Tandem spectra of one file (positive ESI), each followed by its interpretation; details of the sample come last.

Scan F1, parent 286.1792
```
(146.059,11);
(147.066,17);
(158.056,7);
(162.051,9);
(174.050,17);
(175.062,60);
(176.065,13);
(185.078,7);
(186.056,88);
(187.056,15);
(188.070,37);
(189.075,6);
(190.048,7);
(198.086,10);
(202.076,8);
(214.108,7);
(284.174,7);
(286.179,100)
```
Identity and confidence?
Likely formula C18H23NO2 ([M+H]+, ion C18H24NO2+). Class: Quinolines and derivatives. A better scan would help confirm this. (p = 0.80). RT 6.0 min.
Assigned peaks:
146.059: C9H8NO+ (C9H16O lost)
186.056: C11H8NO2+ (C7H16 lost)
188.070: C11H10NO2+ (C7H14 lost)
Candidates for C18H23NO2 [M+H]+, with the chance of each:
0.30 1-hydroxy-2-(non-1-en-1-yl)quinolin-4-one, CCCCCCCC=Cc1cc(=O)c2ccccc2n1O
0.06 CCCCCCCC=Cc1[nH]c2ccccc2c(=O)c1O (in silico)
0.64 other

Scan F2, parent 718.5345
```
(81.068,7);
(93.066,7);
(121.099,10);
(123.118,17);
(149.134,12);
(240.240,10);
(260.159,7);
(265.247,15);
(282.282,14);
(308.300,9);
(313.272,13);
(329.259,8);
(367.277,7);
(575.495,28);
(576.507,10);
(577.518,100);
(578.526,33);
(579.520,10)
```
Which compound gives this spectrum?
Likely formula C39H76NO8P ([M+H]+, ion C39H77NO8P+). (p = 0.98). RT 7.0 min.
Assigned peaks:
81.068: C6H9+
121.099: C9H13+
123.118: C9H15+
149.134: C11H17+
282.282: C18H36NO+
313.272: C19H37O3+
576.507: C33H71NO4P+ (C6H6O4 lost)
577.518: C37H69O4+ (C2H8NO4P lost)
578.526: C33H73NO4P+ (C6H4O4 lost)

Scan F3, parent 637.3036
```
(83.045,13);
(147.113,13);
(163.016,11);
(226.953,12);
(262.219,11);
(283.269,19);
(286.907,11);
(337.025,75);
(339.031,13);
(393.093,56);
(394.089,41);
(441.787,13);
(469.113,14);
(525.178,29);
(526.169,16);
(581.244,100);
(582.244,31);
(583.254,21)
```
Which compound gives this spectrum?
Best ion formula, uncertain: C23H46N6NaO13+. (p = 0.68). RT 6.3 min.
Assigned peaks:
262.219: C17H28NO+
393.093: C9H18N6NaO10+
469.113: C11H22N6NaO13+ (C12H24 lost)
525.178: C15H30N6NaO13+ (C8H16 lost)
581.244: C19H38N6NaO13+ (C4H8 lost)
Candidates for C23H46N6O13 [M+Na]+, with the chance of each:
0.26 Neomycin, NCC1OC(OC2C(CO)OC(OC3C(O)C(N)CC(N)C3OC3OC(CN)C(O)C(O)C3N)C2O)C(N)C(O)C1O
0.74 other

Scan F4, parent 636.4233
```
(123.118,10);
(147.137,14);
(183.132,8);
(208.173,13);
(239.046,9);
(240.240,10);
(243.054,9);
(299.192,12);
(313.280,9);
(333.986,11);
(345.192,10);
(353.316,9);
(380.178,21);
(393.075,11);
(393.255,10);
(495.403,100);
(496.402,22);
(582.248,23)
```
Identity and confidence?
Best ion formula, uncertain: C32H63NO9P+. (p = 0.61). RT 5.9 min.
Assigned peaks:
123.118: C9H15+
147.137: C8H19O2+
239.046: C11H12O4P+
495.403: C30H55O5+ (C2H8NO4P lost)
496.402: C29H54NO5+ (C3H9O4P lost)

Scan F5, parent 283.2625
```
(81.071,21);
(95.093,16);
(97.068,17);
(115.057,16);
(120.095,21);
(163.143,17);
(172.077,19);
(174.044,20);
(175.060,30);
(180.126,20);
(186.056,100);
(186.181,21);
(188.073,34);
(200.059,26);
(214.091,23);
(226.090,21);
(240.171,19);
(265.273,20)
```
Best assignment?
Best ion formula, uncertain: C18H35O2+. A better scan would help confirm this. Some main peaks are unassigned, so the spectrum may be mixed. RT 6.5 min.

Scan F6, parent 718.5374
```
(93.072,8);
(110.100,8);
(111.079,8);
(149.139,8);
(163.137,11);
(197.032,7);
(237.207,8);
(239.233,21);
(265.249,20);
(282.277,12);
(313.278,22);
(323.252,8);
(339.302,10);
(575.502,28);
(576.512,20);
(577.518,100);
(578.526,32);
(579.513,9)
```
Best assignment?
Likely formula C39H76NO8P ([M+H]+, ion C39H77NO8P+). Class: Glycerophospholipids. (p = 0.98). RT 5.9 min.
Assigned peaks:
93.072: C7H9+
111.079: C7H11O+
265.249: C18H33O+
282.277: C18H36NO+
339.302: C25H39+
575.502: C37H67O4+ (C2H10NO4P lost)
576.512: C33H71NO4P+ (C6H6O4 lost)
577.518: C37H69O4+ (C2H8NO4P lost)
578.526: C33H73NO4P+ (C6H4O4 lost)
579.513: C33H72O5P+ (C6H5NO3 lost)

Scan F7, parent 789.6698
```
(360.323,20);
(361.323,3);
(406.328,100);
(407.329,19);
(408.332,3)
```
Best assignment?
Best ion formula, uncertain: C46H90N2NaO6+. (p = 0.51). RT 6.6 min.

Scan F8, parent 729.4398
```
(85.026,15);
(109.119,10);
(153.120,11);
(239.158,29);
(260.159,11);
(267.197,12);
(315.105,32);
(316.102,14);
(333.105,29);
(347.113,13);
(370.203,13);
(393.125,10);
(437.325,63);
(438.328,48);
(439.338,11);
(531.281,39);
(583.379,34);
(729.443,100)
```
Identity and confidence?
Likely formula C36H66O13 ([M+Na]+, ion C36H66NaO13+). A better scan would help confirm this. (p = 0.71). RT 5.9 min.
Assigned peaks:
85.026: C2H6NaO2+
267.197: C16H27O3+
333.105: C10H21O12+
583.379: C30H56NaO9+ (C6H10O4 lost)
729.443: C36H66NaO13+ precursor
Candidates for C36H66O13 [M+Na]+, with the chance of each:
0.12 CCCCCCCCCCCC(CC(=O)OC(CCCCCCC)CC(=O)O)OC1OC(C)C(O)C(O)C1OC1OC(C)C(O)C(O)C1O (in silico)
0.88 other

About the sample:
Species: Pseudomonas aeruginosa
Instrument: microTOF LC
Extract: ethyl acetate/methanol
Genotype: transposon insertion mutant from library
Strain: PA14
Study: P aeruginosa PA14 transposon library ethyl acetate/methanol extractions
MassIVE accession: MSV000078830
